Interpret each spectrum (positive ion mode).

Scan(Id=1, ChargeState="1+", PrecursorMz=262.1304, peakList=[(72.081,0.630,"C4H10N+"),(84.045,0.463,"C4H6NO+"),(84.081,0.906,"C5H10N+"),(86.097,0.289,"C5H12N+"),(88.040,0.274,"C3H6NO2+"),(118.086,1.000,"C5H12NO2+"),(129.102,0.268),(130.050,0.318,"C5H8NO3+"),(130.087,0.517,"C6H12NO2+"),(147.113,0.240),(148.061,0.269,"C5H10NO4+"),(216.123,0.691,"C10H18NO4+ (CH2O2 lost)"),(244.117,0.567),(262.127,0.724,"precursor")])
ID: Ion formula probably C11H20NO6+. This scan alone may not settle the call. RT 19 s.
Candidates for C11H21NO7 [M+H-H2O]+, with the chance of each: CC(C)C(NCC(=O)C(O)C(O)C(O)CO)C(=O)O, p=5%; Fructosyl valine, CC(C)C(NC1(CO)OC(CO)C(O)C1O)C(=O)O, p=4%; N-(1-Deoxy-1-fructosyl)valine, CC(C)C(NCC1(O)OC(CO)C(O)C1O)C(=O)O, p=4%; other, p=87%

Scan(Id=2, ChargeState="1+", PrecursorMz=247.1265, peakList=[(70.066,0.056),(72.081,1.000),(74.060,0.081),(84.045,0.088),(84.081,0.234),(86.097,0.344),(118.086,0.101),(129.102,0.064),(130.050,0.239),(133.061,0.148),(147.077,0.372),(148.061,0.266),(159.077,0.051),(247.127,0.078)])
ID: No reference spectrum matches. No formula scored well. By mass alone: 118.086 C5H12NO2+, 86.097 C5H12N+, 84.081 C5H10N+, 74.060 C3H8NO+, 72.081 C4H10N+, 70.066 C4H8N+. Possible markers: 86.097 (leucine or isoleucine immonium), 84.081 (lysine or pipecolate immonium). RT 20 s.

Scan(Id=3, ChargeState="1+", PrecursorMz=359.1542, peakList=[(70.066,1.000,"C4H8N+"),(72.081,0.197,"C4H10N+"),(84.081,0.348,"C5H10N+"),(85.029,0.542,"C4H5O2+"),(97.029,0.140,"C5H5O2+"),(127.040,0.216,"C6H7O3+"),(129.102,0.242,"C6H13N2O+"),(130.050,0.134,"C5H8NO3+"),(145.050,0.392,"C6H9O4+"),(147.077,0.204,"C5H11N2O3+"),(163.061,0.136,"C6H11O5+"),(185.092,0.199,"C8H13N2O3+"),(244.130,0.153,"C10H18N3O4+"),(245.113,0.126,"C10H17N2O5+")])
ID: Ion formula probably C12H24N4NaO7+. Another ion of the same compound would help confirm this. RT 21 s.

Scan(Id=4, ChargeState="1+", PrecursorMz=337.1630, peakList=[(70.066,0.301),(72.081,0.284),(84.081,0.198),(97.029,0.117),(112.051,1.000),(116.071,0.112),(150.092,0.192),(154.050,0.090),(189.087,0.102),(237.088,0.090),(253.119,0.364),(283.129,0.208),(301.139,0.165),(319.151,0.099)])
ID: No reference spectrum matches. No formula scored well. By mass alone: 116.071 C5H10NO2+, 84.081 C5H10N+, 72.081 C4H10N+, 70.066 C4H8N+. Possible markers: 84.081 (lysine or pipecolate immonium), 70.066 (proline immonium). RT 21 s.

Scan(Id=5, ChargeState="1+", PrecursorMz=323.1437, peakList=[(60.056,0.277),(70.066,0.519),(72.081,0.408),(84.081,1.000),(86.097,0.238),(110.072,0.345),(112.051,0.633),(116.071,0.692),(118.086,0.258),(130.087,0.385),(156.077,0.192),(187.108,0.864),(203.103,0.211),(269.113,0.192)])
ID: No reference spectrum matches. No formula scored well. Losses from the precursor: 3 H2O to 269.113. By mass alone: 118.086 C5H12NO2+, 116.071 C5H10NO2+, 86.097 C5H12N+, 84.081 C5H10N+, 72.081 C4H10N+, 70.066 C4H8N+. Possible markers: 86.097 (leucine or isoleucine immonium), 84.081 (lysine or pipecolate immonium), 70.066 (proline immonium). RT 21 s.

Scan(Id=6, ChargeState="1+", PrecursorMz=303.1177, peakList=[(70.066,0.504,"C4H8N+"),(72.081,0.469,"C4H10N+"),(84.081,0.476,"C5H10N+"),(86.097,0.268,"C5H12N+"),(116.071,0.160,"C5H10NO2+"),(129.102,0.165,"C6H13N2O+"),(147.077,0.179,"C5H11N2O3+"),(156.077,0.211),(176.071,0.156,"C10H10NO2+"),(185.092,0.143,"C8H13N2O3+"),(194.081,0.268,"C10H12NO3+"),(239.103,0.135,"C11H15N2O4+ (CH2O2 + H2O lost)"),(257.113,1.000,"C11H17N2O5+ (CH2O2 lost)"),(303.118,0.546,"precursor")])
ID: C12H19N2O7+; most likely C12H18N2O7 as [M+H]+. No structure assigned. Class: Carboxylic acids and derivatives. RT 21 s.

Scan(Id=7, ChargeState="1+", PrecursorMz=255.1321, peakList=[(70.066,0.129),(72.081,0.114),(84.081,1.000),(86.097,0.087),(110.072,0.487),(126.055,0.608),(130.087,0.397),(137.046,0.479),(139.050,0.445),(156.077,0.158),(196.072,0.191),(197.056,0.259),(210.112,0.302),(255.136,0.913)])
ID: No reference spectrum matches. No formula scored well. By mass alone: 86.097 C5H12N+, 84.081 C5H10N+, 72.081 C4H10N+, 70.066 C4H8N+. Possible markers: 84.081 (lysine or pipecolate immonium). RT 22 s.

Scan(Id=8, ChargeState="1+", PrecursorMz=375.2257, peakList=[(70.066,0.404,"C4H8N+"),(72.081,0.256,"C4H10N+"),(84.081,0.792,"C5H10N+"),(86.097,0.799,"C5H12N+"),(116.071,0.189,"C5H10NO2+"),(129.102,0.566,"C6H13N2O+"),(130.050,0.198,"C5H8NO3+"),(130.086,0.733,"C6H12NO2+"),(147.113,1.000,"C6H15N2O2+"),(165.055,0.186,"C9H9O3+"),(182.082,0.216,"C9H12NO3+"),(201.124,0.699,"C9H17N2O3+"),(260.197,0.332,"C12H26N3O3+"),(375.227,0.439,"precursor")])
ID: C16H31N4O6+; most likely C16H30N4O6 as [M+H]+. No structure assigned. RT 22 s.
Candidates for C16H30N4O6 [M+H]+, with the chance of each: aspartylleucyllysine, CC(C)CC(NC(=O)C(N)CC(=O)O)C(=O)NC(CCCCN)C(=O)O, p=27%; aspartylisoleucyllysine, CCC(C)C(NC(=O)C(N)CC(=O)O)C(=O)NC(CCCCN)C(=O)O, p=6%; leucylaspartyllysine, CC(C)CC(N)C(=O)NC(CC(=O)O)C(=O)NC(CCCCN)C(=O)O, p=4%; other, p=63%

Scan(Id=9, ChargeState="1+", PrecursorMz=213.1238, peakList=[(70.066,1.000,"C4H8N+"),(71.069,0.044),(116.071,0.282,"C5H10NO2+ (C5H7NO lost)"),(195.113,0.047,"C10H15N2O2+ (H2O lost)"),(213.124,0.413,"precursor")])
ID: Likely Pro-Pro, O=C(O)C1CCCN1C(=O)C1CCCN1 or a close isomer (C10H16N2O3, [M+H]+). RT 22 s.
Candidates for C10H16N2O3 [M+H]+, with the chance of each: Pro-Pro, O=C(O)C1CCCN1C(=O)C1CCCN1, p=74%; other, p=26%

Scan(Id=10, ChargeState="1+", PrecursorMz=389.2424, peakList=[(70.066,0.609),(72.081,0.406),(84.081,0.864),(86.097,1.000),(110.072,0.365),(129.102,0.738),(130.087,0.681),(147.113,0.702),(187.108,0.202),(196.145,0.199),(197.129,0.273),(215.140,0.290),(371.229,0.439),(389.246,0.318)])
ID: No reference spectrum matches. Candidate ion formulas, none certain: C22H33N2O4+ (89% of fragment height). By mass alone: 147.113 C6H15N2O2+, 86.097 C5H12N+, 84.081 C5H10N+, 72.081 C4H10N+, 70.066 C4H8N+. Possible markers: 86.097 (leucine or isoleucine immonium), 84.081 (lysine or pipecolate immonium), 70.066 (proline immonium). RT 22 s.

Scan(Id=11, ChargeState="1+", PrecursorMz=344.1340, peakList=[(70.066,0.188,"C4H8N+"),(97.029,0.124,"C5H5O2+"),(123.044,0.144,"C7H7O2+"),(127.039,0.139,"C6H7O3+"),(136.076,0.368,"C8H10NO+"),(147.044,0.124,"C9H7O2+"),(148.076,0.347,"C9H10NO+"),(165.055,0.463,"C9H9O3+"),(182.081,0.404,"C9H12NO3+"),(194.081,0.163,"C10H12NO3+"),(280.118,0.496,"C14H18NO5+ (CH2O2 + H2O lost)"),(308.113,0.619,"C15H18NO6+ (2 H2O lost)"),(326.124,1.000,"C15H20NO7+ (H2O lost)"),(327.127,0.203)])
ID: Likely N-Fructosyl tyrosine, O=C(O)C(Cc1ccc(O)cc1)NCC1(O)OC(CO)C(O)C1O or a close isomer (C15H21NO8, [M+H]+). Class: Carboxylic acids and derivatives. RT 23 s.
Candidates for C15H21NO8 [M+H]+, with the chance of each: N-(1-deoxy-fructopyranos-1-yl)-tyrosine betaine, O=C(O)C(Cc1ccc(O)cc1)NCC1(O)OCC(O)C(O)C1O, p=18%; N-Fructosyl tyrosine, O=C(O)C(Cc1ccc(O)cc1)NCC1(O)OC(CO)C(O)C1O, p=17%; O=C(O)C(Cc1ccc(O)cc1)NCC(=O)C(O)C(O)C(O)CO, p=3%; other, p=62%

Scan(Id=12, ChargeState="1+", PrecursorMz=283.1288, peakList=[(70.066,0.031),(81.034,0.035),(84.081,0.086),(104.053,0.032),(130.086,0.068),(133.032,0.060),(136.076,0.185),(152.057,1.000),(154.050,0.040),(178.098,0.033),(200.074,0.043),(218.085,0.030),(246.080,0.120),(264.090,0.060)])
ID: Ion formula probably C13H19N2O5+. This scan alone may not settle the call. RT 23 s.

Scan(Id=13, ChargeState="1+", PrecursorMz=251.1057, peakList=[(56.050,0.105,"C3H6N+"),(74.060,0.858,"C3H8NO+"),(84.081,0.116,"C5H10N+"),(86.097,0.110,"C5H12N+"),(104.053,0.141,"C4H10NS+"),(133.032,0.125,"C5H9O2S+"),(136.062,1.000),(150.059,0.554,"C5H12NO2S+"),(157.097,0.109,"C7H13N2O2+ (C2H6O2S lost)"),(186.113,0.229,"C9H16NO3+ (H3NOS lost)"),(190.053,0.150,"C7H12NO3S+ (C2H7NO lost)"),(206.093,0.110),(232.118,0.219),(251.106,0.190,"precursor")])
ID: Likely Thr-Met, CSCCC(NC(=O)C(N)C(C)O)C(=O)O or a close isomer (C9H18N2O4S, [M+H]+). RT 24 s.
Candidates for C9H18N2O4S [M+H]+, with the chance of each: Thr-Met, CSCCC(NC(=O)C(N)C(C)O)C(=O)O, p=73%; other, p=27%

Scan(Id=14, ChargeState="1+", PrecursorMz=456.2077, peakList=[(70.066,0.106,"C4H8N+"),(85.029,0.126,"C4H5O2+"),(86.097,0.617,"C5H12N+"),(97.029,0.089,"C5H5O2+"),(110.071,0.128),(132.102,0.591,"C6H14NO2+"),(137.046,1.000),(144.102,0.081,"C7H14NO2+"),(210.113,0.170,"C11H16NO3+"),(230.139,0.282,"C11H20NO4+"),(258.134,0.518,"C12H20NO5+"),(276.144,0.774,"C12H22NO6+"),(277.147,0.103),(438.198,0.144,"C18H32NO11+ (H2O lost)")])
ID: C18H34NO12+; most likely C18H33NO12 as [M+H]+. No structure assigned. RT 24 s.
Candidates for C18H33NO12 [M+H]+, with the chance of each: CC(C)CC(NCC1(O)OC(CO)C(OC2OC(CO)C(O)C(O)C2O)C1O)C(=O)O, p=10%; CC(C)CC(NCC1(O)OCC(O)C(OC2OC(CO)C(O)C(O)C2O)C1O)C(=O)O, p=8%; other, p=82%

Scan(Id=15, ChargeState="1+", PrecursorMz=323.1821, peakList=[(58.066,0.078,"C3H8N+"),(60.056,1.000),(70.066,0.039),(72.081,0.034),(84.081,0.100,"C5H10N+"),(86.097,0.163,"C5H12N+"),(127.087,0.428,"C6H11N2O+"),(132.102,0.175,"C6H14NO2+"),(150.057,0.034),(176.071,0.033),(219.077,0.037),(238.155,0.058,"C12H20N3O2+ (C2H3N3O lost)"),(264.134,0.215,"C13H18N3O3+ (CH5N3 lost)"),(265.138,0.035)])
ID: Ion formula probably C14H23N6O3+. RT 25 s.

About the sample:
Organism: Mus musculus
MS platform: QExactive
Study design: Male DBA/2J mice were treated chronically with paroxetine, an SSRI antidepressant, or vehicle for two weeks. Fecal pellets were collected after 1 and 2 weeks to test how the drug changes the fecal metabolome, especially bile acids.
Sample metadata: time: 1 week; strain: DBA/2J; material: feces
Dataset: Mouse Paroxetine administration
Accession: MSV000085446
